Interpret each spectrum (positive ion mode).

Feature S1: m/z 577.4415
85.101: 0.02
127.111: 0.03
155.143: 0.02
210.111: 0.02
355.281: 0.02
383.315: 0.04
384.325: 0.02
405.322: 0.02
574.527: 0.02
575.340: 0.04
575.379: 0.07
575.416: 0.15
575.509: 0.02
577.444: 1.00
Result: Low-mass fragments fit 155.143 C10H19O+, 85.101 C6H13+. Observed at 10.3 min.

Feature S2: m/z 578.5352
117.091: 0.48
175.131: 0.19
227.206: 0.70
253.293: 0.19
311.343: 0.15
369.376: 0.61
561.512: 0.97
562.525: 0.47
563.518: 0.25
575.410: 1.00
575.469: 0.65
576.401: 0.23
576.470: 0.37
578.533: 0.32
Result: Low-mass fragments fit 117.091 C6H13O2+. Observed at 9.9 min.

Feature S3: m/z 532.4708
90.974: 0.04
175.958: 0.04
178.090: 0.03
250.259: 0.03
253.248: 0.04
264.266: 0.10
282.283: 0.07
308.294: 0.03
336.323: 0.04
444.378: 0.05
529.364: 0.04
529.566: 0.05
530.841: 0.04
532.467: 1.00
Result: Tentatively the lipid Cer 32:1;O2 (C32H63NO3, [M+Na]+). Observed at 10.3 min.

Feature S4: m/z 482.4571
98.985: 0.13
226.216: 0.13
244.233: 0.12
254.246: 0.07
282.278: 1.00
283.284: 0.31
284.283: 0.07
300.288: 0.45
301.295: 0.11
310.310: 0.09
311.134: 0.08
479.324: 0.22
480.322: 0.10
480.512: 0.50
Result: Ion C30H60NO3+, likely [M+H]+ of C30H59NO3; structure open. Estimated probability 0.81. Observed at 9.7 min.
Peak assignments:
  m/z 310.310 C20H40NO+
  m/z 300.288 C18H38NO2+
  m/z 282.278 C18H36NO+
  m/z 254.246 C16H32NO+
  m/z 226.216 C14H28NO+

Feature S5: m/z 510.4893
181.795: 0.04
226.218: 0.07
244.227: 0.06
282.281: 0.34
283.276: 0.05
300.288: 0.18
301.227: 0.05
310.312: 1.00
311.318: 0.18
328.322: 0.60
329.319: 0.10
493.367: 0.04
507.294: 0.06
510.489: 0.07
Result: Tentative composition C32H64NO3+. Observed at 10.3 min.

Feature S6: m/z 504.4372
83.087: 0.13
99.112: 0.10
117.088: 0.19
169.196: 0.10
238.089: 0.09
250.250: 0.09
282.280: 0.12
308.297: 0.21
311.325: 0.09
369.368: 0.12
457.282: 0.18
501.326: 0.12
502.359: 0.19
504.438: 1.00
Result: The ion is C30H59NNaO3+. This ion alone may not settle the call. Observed at 9.7 min.

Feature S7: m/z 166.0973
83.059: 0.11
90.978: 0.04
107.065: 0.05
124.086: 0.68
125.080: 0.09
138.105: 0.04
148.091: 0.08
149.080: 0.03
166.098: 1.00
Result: Ion C8H12N3O+, likely [M+H]+ of C8H11N3O; structure open. A better scan would help confirm this. Estimated probability 0.92. Observed at 10.5 min.
Peak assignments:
  m/z 166.098 C8H12N3O+ (precursor)
  m/z 124.086 C6H10N3+ loss of C2H2O
  m/z 83.059 C4H7N2+ loss of C4H5NO
Structure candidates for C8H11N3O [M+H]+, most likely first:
  N-(2,5-dimethylpyrimidin-4-yl)acetamide, CC(=O)Nc1nc(C)ncc1C (in silico) (0.07)
  N-(2,6-dimethylpyrimidin-4-yl)acetamide, CC(=O)Nc1cc(C)nc(C)n1 (in silico) (0.06)
  N-(4,6-dimethylpyrimidin-2-yl)acetamide, CC(=O)Nc1nc(C)cc(C)n1 (0.05)
  something else (0.82)

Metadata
Organism: Homo sapiens
Acquired on: maXis impact HD
Study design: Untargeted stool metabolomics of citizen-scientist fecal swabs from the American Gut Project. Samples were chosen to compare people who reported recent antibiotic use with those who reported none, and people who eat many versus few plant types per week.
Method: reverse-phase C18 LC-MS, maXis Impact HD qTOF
Material: stool (fecal swab)
Extract: 90% ethanol-water
Dataset: American Gut Phase 1 - Metabolomics
